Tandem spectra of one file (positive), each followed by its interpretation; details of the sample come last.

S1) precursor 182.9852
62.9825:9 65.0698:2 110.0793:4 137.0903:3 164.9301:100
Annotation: Reads as inorganic or metal-containing ion. Confidence 0.65. Retention 0.2 min.

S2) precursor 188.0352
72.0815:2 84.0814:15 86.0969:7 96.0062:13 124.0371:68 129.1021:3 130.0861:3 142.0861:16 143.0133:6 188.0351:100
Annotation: Likely Methionine sulfoxide, C[S+]([O-])CCC(N)C(=O)O (C5H11NO3S, [M+Na]+). Confidence 0.79. Retention 0.2 min.
Chance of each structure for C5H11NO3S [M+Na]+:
  Methionine sulfoxide, C[S+]([O-])CCC(N)C(=O)O, p=0.79
  none of these, p=0.21

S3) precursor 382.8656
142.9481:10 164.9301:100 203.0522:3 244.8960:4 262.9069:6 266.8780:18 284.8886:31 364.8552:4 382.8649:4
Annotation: Reads as inorganic or metal-containing ion. Confidence 0.80. Retention 0.3 min.

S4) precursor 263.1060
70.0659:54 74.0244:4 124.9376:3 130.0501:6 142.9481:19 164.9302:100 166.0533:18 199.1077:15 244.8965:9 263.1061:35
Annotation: The ion is C10H19N2O4S+. This scan alone may not settle the call. Retention 0.3 min.

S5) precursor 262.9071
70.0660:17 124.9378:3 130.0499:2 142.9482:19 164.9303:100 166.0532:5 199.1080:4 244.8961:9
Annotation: Reads as inorganic or metal-containing ion. This scan alone may not settle the call. Confidence 0.78. Retention 0.3 min.

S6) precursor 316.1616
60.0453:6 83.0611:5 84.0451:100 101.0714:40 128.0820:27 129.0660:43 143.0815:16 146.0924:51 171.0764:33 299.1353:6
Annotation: Assigned ions: 146.0924 C5H12N3O2+, 84.0451 C4H6NO+. Likely N2-Acetyl-glutaminyl-glutamamide, CC(=O)NC(CCC(N)=O)C(=O)NC(CCC(N)=O)C(N)=O or a close isomer (C12H21N5O5, [M+H]+). Confidence 0.78. Retention 0.3 min.
Chance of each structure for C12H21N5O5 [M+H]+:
  N2-Acetyl-glutaminyl-glutamamide, CC(=O)NC(CCC(N)=O)C(=O)NC(CCC(N)=O)C(N)=O, p=0.78
  none of these, p=0.22

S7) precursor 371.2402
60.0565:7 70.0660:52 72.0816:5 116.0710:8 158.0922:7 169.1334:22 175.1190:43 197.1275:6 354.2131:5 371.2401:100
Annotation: Tentatively prolylvalylarginine, CC(C)C(NC(=O)C1CCCN1)C(=O)NC(CCCN=C(N)N)C(=O)O or a related isomer (C16H30N6O4, [M+H]+). Likely class: Polypeptides. Confidence 0.66. Retention 0.3 min.
Chance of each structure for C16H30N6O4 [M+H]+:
  prolylvalylarginine, CC(C)C(NC(=O)C1CCCN1)C(=O)NC(CCCN=C(N)N)C(=O)O, p=0.66
  none of these, p=0.34

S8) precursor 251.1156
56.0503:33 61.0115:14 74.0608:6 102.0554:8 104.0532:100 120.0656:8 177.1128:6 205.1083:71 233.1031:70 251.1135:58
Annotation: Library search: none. No confident formula. Fragments with one fitting formula: 120.0656 C4H10NO3+, 102.0554 C4H8NO2+, 74.0608 C3H8NO+. Retention 0.4 min.

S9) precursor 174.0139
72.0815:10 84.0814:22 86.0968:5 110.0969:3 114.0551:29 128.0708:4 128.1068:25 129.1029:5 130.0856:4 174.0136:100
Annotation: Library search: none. No confident formula. Retention 0.4 min.

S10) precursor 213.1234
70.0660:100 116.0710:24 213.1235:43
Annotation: Tentatively Pro-Pro, O=C(O)C1CCCN1C(=O)C1CCCN1 or a related isomer (C10H16N2O3, [M+H]+). Confidence 0.68. Retention 0.4 min.
Chance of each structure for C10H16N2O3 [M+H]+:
  Pro-Pro, O=C(O)C1CCCN1C(=O)C1CCCN1, p=0.68
  none of these, p=0.32

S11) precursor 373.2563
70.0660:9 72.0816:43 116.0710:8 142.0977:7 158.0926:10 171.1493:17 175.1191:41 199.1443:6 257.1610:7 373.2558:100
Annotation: Main product ions: 175.1191 C6H15N4O2+, 72.0816 C4H10N+. Tentatively Val-Val-Arg, CC(C)C(N)C(=O)NC(C(=O)NC(CCCN=C(N)N)C(=O)O)C(C)C or a related isomer (C16H32N6O4, [M+H]+). Likely class: Polypeptides. Confidence 0.57. Retention 0.4 min.
Chance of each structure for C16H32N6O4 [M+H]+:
  Val-Val-Arg, CC(C)C(N)C(=O)NC(C(=O)NC(CCCN=C(N)N)C(=O)O)C(C)C, p=0.57
  none of these, p=0.43

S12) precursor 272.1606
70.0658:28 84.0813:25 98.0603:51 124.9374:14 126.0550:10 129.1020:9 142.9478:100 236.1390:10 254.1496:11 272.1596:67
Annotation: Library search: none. No confident formula. Neutral losses: H2O to 254.1496. Fragments with one fitting formula: 98.0603 C5H8NO+, 84.0813 C5H10N+, 70.0658 C4H8N+. Retention 0.4 min.

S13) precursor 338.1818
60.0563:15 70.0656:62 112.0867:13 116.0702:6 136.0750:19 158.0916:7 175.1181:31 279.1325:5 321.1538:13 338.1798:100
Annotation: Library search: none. No confident formula. Fragments with one fitting formula: 112.0867 C5H10N3+, 70.0656 C4H8N+. Retention 0.4 min.

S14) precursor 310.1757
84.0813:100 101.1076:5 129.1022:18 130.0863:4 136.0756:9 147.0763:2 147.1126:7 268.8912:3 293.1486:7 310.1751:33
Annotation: Tentatively H-Lys-Tyr-OH, NCCCCC(N)C(=O)NC(Cc1ccc(O)cc1)C(=O)O or a related isomer (C15H23N3O4, [M+H]+). Confidence 0.58. Retention 0.5 min.
Chance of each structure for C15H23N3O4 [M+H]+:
  H-Lys-Tyr-OH, NCCCCC(N)C(=O)NC(Cc1ccc(O)cc1)C(=O)O, p=0.58
  tyrosyllysine, NCCCCC(NC(=O)C(N)Cc1ccc(O)cc1)C(=O)O, p=0.07
  none of these, p=0.35

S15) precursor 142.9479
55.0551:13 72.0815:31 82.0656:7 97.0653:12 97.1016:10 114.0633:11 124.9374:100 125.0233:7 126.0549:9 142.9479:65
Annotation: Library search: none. No confident formula. Neutral losses: H2O to 124.9374. Retention 0.5 min.

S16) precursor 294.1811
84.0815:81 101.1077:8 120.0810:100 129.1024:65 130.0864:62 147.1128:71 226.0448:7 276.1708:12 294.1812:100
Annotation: Fragment formulas: 147.1128 C6H15N2O2+, 120.0810 C8H10N+, 84.0815 C5H10N+. Likely phenylalanyllysine, NCCCCC(NC(=O)C(N)Cc1ccccc1)C(=O)O or a close isomer (C15H23N3O3, [M+H]+). Likely class: Carboxylic acids and derivatives. Confidence 0.73. Retention 0.5 min.
Chance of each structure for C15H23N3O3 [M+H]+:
  phenylalanyllysine, NCCCCC(NC(=O)C(N)Cc1ccccc1)C(=O)O, p=0.73
  none of these, p=0.27

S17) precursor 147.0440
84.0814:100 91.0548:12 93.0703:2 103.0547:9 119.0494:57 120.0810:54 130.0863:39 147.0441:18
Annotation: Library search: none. No confident formula. Neutral losses: CO to 119.0494. Fragments with one fitting formula: 103.0547 C8H7+, 91.0548 C7H7+, 84.0814 C5H10N+. Retention 0.5 min.

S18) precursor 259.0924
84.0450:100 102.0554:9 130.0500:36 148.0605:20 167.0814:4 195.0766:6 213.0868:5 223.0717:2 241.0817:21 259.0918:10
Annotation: Tentatively Glu-glu, NC(CCC(=O)O)C(=O)NC(CCC(=O)O)C(=O)O or a related isomer (C10H16N2O7, [M+H-H2O]+). Confidence 0.54. Retention 0.5 min.
Chance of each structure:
  Glu-glu, NC(CCC(=O)O)C(=O)NC(CCC(=O)O)C(=O)O as [M+H-H2O]+, p=0.54
  PyroGlu-Glu, O=C(O)CCC(NC(=O)C1CCC(=O)N1)C(=O)O as [M+H]+, p=0.17
  .gamma.-Glutamyl-L-glutamic Acid, NC(CCC(=O)NC(CCC(=O)O)C(=O)O)C(=O)O as [M+H-H2O]+, p=0.08
  none of these, p=0.21

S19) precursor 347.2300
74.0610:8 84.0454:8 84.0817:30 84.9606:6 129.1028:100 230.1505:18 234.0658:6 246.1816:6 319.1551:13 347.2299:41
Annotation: Tentatively Thr-Lys-Val, CC(C)C(NC(=O)C(CCCCN)NC(=O)C(N)C(C)O)C(=O)O or a related isomer (C15H30N4O5, [M+H]+). Confidence 0.51. Retention 0.6 min.
Chance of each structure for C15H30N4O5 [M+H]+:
  Thr-Lys-Val, CC(C)C(NC(=O)C(CCCCN)NC(=O)C(N)C(C)O)C(=O)O, p=0.42
  none of these, p=0.58

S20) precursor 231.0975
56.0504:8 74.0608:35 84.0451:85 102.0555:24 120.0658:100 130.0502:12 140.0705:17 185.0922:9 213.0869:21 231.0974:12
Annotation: Main product ions: 120.0658 C4H10NO3+, 84.0451 C4H6NO+. Tentatively Glu-Thr, CC(O)C(NC(=O)C(N)CCC(=O)O)C(=O)O or a related isomer (C9H16N2O6, [M+H-H2O]+). Confidence 0.62. Retention 0.6 min.
Chance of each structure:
  CC(O)C(NC(=O)C1CCC(=O)N1)C(=O)O as [M+H]+, p=0.25
  Glu-Thr, CC(O)C(NC(=O)C(N)CCC(=O)O)C(=O)O as [M+H-H2O]+, p=0.20
  gamma-glutamylthreonine, CC(O)C(NC(=O)CCC(N)C(=O)O)C(=O)O as [M+H-H2O]+, p=0.04
  none of these, p=0.51

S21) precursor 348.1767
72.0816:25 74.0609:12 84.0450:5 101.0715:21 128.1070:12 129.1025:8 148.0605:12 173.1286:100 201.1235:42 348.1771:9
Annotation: Tentatively Thr-Val-Glu, CC(C)C(NC(=O)C(N)C(C)O)C(=O)NC(CCC(=O)O)C(=O)O or a related isomer (C14H25N3O7, [M+H]+). Confidence 0.53. Retention 0.7 min.
Chance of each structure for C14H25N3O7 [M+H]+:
  Thr-Val-Glu, CC(C)C(NC(=O)C(N)C(C)O)C(=O)NC(CCC(=O)O)C(=O)O, p=0.53
  none of these, p=0.47

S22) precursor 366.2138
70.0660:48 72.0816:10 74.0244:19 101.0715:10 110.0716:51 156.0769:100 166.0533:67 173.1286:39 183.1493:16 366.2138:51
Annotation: Tentatively CCC(C)C(NC(=O)C1CCCN1)C(=O)NC(Cc1cnc[nH]1)C(=O)O or a related isomer (C17H27N5O4, [M+H]+). Confidence 0.51. Retention 0.7 min.
Chance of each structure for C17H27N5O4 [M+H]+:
  CCC(C)C(NC(=O)C1CCCN1)C(=O)NC(Cc1cnc[nH]1)C(=O)O, p=0.18
  CC(C)CC(NC(=O)C1CCCN1)C(=O)NC(Cc1cnc[nH]1)C(=O)O, p=0.08
  none of these, p=0.74

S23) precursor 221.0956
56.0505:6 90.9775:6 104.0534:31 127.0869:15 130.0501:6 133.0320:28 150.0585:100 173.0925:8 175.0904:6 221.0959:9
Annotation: Likely Alanyl-methionine, CSCCC(NC(=O)C(C)N)C(=O)O or a close isomer (C8H16N2O3S, [M+H]+). Confidence 0.74. Retention 0.7 min.
Chance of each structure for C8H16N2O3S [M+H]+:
  Alanyl-methionine, CSCCC(NC(=O)C(C)N)C(=O)O, p=0.74
  none of these, p=0.26

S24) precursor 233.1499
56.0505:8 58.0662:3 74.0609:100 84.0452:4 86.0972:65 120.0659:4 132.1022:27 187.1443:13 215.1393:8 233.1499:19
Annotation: Ion C10H21N2O4+, likely [M+H]+ of C10H20N2O4; structure open. Confidence 0.99. Retention 1.0 min.
Chance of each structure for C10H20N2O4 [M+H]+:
  Threonylleucine, CC(C)CC(NC(=O)C(N)C(C)O)C(=O)O, p=0.30
  Thr-Ile, CCC(C)C(NC(=O)C(N)C(C)O)C(=O)O, p=0.10
  none of these, p=0.60

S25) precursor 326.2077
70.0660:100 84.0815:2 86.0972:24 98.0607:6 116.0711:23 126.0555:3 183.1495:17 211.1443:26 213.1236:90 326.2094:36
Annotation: Peaks explained: 213.1236 C10H17N2O3+, 211.1443 C11H19N2O2+, 183.1495 C10H19N2O+, 116.0711 C5H10NO2+, 86.0972 C5H12N+, 70.0660 C4H8N+. Tentatively Ile-Pro-Pro, CCC(C)C(N)C(=O)N1CCCC1C(=O)N1CCCC1C(=O)O or a related isomer (C16H27N3O4, [M+H]+). Confidence 0.57. Retention 1.0 min.
Chance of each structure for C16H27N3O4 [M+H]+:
  Ile-Pro-Pro, CCC(C)C(N)C(=O)N1CCCC1C(=O)N1CCCC1C(=O)O, p=0.57
  Leu-Pro-Pro, CC(C)CC(N)C(=O)N1CCCC1C(=O)N1CCCC1C(=O)O, p=0.13
  none of these, p=0.30

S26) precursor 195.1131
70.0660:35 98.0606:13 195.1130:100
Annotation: Tentatively O=C1C2CCCN2C(=O)C2CCCN12 or a related isomer (C10H14N2O2, [M+H]+). Confidence 0.68. Retention 1.0 min.
Chance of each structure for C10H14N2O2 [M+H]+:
  O=C1C2CCCN2C(=O)C2CCCN12, p=0.68
  none of these, p=0.32

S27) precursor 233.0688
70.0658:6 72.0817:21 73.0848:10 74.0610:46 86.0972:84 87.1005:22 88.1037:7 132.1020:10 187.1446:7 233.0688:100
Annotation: Tentatively O=C1C2CCCN2C(=O)C2CCCN12 or a related isomer (C10H14N2O2, [M+K]+). Another ion of the same compound would help confirm this. Confidence 0.62. Retention 1.0 min.

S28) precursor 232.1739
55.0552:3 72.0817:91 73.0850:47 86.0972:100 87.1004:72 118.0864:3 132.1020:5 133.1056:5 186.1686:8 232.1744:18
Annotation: Tentatively ValylIsoleucine, CCC(C)C(NC(=O)C(N)C(C)C)C(=O)O or a related isomer (C11H22N2O3, [M+H]+). Likely class: Carboxylic acids and derivatives. The selected precursor is its M+1 isotope peak. Confidence 0.51. Retention 1.0 min.

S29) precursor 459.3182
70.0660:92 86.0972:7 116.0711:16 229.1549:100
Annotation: Ion formula probably C22H43N4O6+. The call may need more than this one scan. Confidence 0.57. Retention 1.1 min.

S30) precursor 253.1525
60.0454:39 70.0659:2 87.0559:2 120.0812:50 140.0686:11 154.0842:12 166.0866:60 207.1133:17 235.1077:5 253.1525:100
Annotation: Ion C11H22N2NaO3+, likely [M+Na]+ of C11H22N2O3; structure open. Confidence 0.82. Retention 1.1 min.

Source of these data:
MS platform: Q Exactive Focus
Study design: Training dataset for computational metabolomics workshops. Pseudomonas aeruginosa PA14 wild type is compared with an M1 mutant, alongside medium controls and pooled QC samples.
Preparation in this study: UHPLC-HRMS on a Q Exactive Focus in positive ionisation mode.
Sample metadata: run type: pooled QC; method: UHPLC-HRMS Q Exactive Focus positive mode
Study: PA M1 PA14 dataset workshop material
Keywords: workshop, pseudomonas aeruginosa
Repository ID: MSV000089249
